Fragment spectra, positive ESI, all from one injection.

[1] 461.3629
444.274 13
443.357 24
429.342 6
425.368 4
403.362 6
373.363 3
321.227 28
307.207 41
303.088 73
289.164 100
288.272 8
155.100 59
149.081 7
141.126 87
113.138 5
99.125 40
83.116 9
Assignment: Tentative composition C29H49O4+. A better scan would help confirm this. Much of the strong signal is not assigned to this ion. Elutes at 989 s.

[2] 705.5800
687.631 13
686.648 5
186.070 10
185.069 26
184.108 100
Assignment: Tentative composition C40H82O7P+. A better scan would help confirm this. Elutes at 1102 s.

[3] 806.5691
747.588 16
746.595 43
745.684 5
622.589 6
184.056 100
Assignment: Tentative composition C46H81NO8P+. Elutes at 1078 s.

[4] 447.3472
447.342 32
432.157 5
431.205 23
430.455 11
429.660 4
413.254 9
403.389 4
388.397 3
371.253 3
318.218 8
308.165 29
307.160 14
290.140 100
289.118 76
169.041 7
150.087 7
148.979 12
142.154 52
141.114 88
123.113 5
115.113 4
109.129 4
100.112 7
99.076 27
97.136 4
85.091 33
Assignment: Tentative composition C28H47O4+. A better scan would help confirm this. Much of the strong signal is not assigned to this ion. Elutes at 999 s.

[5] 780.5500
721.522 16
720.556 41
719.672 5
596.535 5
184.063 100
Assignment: Tentative composition C44H79NO8P+. A better scan would help confirm this. Elutes at 1062 s.

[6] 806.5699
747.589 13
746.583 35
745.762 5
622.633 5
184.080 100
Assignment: Tentative composition C46H81NO8P+. A better scan would help confirm this. Elutes at 1059 s.

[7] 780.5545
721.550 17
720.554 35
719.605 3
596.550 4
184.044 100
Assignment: Tentative composition C44H79NO8P+. Likely class: Glycerophospholipids. Estimated probability 0.87. Elutes at 1030 s.

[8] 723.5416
723.543 4 C39H77N2NaO6P+ precursor
664.468 39 C36H68NNaO6P+ (C3H9N lost)
540.476 100
146.982 11 C2H5NaO4P+
Assignment: A weak lead: SM 34:2;O2, C39H77N2O6P, [M+Na]+. Estimated probability 0.55. Elutes at 994 s.

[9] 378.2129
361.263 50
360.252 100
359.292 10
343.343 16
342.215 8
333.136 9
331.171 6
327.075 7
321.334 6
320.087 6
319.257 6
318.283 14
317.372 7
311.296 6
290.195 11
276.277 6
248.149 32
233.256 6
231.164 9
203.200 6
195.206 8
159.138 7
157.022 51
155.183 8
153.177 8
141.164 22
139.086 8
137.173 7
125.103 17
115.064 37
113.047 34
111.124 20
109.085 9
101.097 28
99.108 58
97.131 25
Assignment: Low-mass fragments fit 159.138 C9H19O2+, 141.164 C10H21+, 101.097 C6H13O+. No formula scored well. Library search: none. Elutes at 1025 s.

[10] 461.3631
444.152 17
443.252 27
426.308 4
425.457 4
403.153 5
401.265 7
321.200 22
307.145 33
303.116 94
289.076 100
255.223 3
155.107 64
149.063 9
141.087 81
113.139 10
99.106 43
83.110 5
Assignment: Tentative composition C29H49O4+. A better scan would help confirm this. Much of the strong signal is not assigned to this ion. Elutes at 1010 s.

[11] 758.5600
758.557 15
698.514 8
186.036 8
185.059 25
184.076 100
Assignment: Candidate ion formulas, none certain: C42H82NO6P2+ (79% of fragment height). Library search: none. Elutes at 1093 s.

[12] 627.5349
627.535 38 C41H71O4+ precursor
395.316 12 C24H43O4+
341.306 100 C21H41O3+
269.227 5 C20H29+
267.268 6 C18H35O+
203.180 22 C15H23+
185.133 3
175.149 3
171.117 6 C13H15+
161.133 4 C12H17+
157.101 5 C12H13+
147.117 8 C11H15+
145.101 5 C11H13+
143.086 3
137.133 5 C10H17+
135.117 4 C10H15+
133.101 16 C10H13+
131.086 8 C10H11+
129.070 3
123.117 9 C9H15+
121.101 10 C9H13+
119.086 22 C9H11+
117.070 7 C9H9+
111.117 6 C8H15+
109.101 17 C8H13+
107.085 8 C8H11+
105.070 16 C8H9+
97.101 10 C7H13+
97.065 4
95.085 30 C7H11+
93.070 9 C7H9+
91.054 19 C7H7+
Assignment: Tentative composition C41H71O4+. Elutes at 1023 s.

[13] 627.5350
627.535 38 C41H71O4+ precursor
395.316 11 C24H43O4+
341.306 100 C21H41O3+
269.226 6 C20H29+
267.269 6 C18H35O+
203.180 21 C15H23+
185.133 4
175.149 5 C13H19+
171.117 5 C13H15+
161.133 5 C12H17+
159.117 4
157.102 5 C12H13+
147.117 9 C11H15+
145.101 6 C11H13+
137.133 5 C10H17+
135.117 6 C10H15+
133.101 18 C10H13+
131.086 9 C10H11+
129.070 3
123.117 11 C9H15+
121.101 10 C9H13+
119.086 23 C9H11+
117.070 7 C9H9+
111.117 5 C8H15+
109.101 17 C8H13+
107.086 8 C8H11+
105.070 17 C8H9+
97.101 10 C7H13+
97.065 3
95.085 31 C7H11+
93.070 12 C7H9+
91.054 20 C7H7+
Assignment: Tentative composition C41H71O4+. Elutes at 1032 s.

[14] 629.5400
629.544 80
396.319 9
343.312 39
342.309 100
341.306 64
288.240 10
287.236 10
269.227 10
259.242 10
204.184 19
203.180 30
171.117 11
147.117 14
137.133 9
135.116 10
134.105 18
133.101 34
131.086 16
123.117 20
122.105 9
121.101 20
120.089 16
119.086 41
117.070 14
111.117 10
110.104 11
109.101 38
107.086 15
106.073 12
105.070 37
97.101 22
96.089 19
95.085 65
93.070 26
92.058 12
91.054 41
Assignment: Low-mass fragments fit 171.117 C13H15+, 147.117 C11H15+, 137.133 C10H17+, 135.116 C10H15+, 133.101 C10H13+, 131.086 C10H11+, 123.117 C9H15+, 121.101 C9H13+, 119.086 C9H11+, 117.070 C9H9+, 111.117 C8H15+, 109.101 C8H13+, 107.086 C8H11+, 105.070 C8H9+, 97.101 C7H13+, 95.085 C7H11+, 93.070 C7H9+, 91.054 C7H7+. No formula scored well. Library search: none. Elutes at 1031 s.

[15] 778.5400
778.536 33 C42H78NNaO8P+ precursor
719.463 56 C39H69NaO8P+ (C3H9N lost)
595.470 100
573.488 27 C37H65O4+
184.074 5
146.982 51 C2H5NaO4P+
Assignment: Tentative composition C42H78NNaO8P+. Likely class: Glycerophospholipids. Estimated probability 0.51. Elutes at 1067 s.

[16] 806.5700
747.563 24
746.572 66
745.583 6
626.724 6
623.518 3
622.553 8
184.040 100 C11H6NO2+
Assignment: Likely formula C46H80NO8P ([M+H]+, ion C46H81NO8P+). Estimated probability 0.70. Elutes at 1092 s.

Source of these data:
Mass spectrometer: LTQ Velos ETD
Preparation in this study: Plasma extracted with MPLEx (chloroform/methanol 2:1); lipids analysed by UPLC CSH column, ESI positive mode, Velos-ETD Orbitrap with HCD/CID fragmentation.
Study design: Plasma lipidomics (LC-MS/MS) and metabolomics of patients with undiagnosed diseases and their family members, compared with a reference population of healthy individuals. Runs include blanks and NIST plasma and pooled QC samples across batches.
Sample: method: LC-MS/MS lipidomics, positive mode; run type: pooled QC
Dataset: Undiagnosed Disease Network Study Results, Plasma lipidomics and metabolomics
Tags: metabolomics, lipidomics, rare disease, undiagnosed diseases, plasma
